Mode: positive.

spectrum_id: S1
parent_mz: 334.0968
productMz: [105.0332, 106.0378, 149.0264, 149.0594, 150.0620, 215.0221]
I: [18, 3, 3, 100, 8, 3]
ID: Unknown. It comes off at 317 s.

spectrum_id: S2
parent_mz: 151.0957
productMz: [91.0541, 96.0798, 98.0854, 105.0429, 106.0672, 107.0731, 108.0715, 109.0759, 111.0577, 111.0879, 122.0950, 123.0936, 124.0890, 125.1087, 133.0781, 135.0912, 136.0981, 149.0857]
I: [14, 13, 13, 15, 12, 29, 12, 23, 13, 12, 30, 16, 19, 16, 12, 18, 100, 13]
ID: Unknown. It comes off at 729 s.

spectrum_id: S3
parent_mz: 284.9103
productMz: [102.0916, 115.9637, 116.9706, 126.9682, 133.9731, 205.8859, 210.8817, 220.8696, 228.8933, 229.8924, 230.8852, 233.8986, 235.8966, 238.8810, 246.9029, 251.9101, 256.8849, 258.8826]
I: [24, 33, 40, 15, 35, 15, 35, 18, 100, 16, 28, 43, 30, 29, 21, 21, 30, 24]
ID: Reads as inorganic or metal-containing ion. (p = 0.80). It comes off at 507 s.

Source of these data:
Acquired on: maXis
Study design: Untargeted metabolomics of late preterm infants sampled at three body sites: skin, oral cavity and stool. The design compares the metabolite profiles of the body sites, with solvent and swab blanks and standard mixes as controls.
Method: C18 RP-UPLC maXis Impact positive mode
Run type: blank
Tags: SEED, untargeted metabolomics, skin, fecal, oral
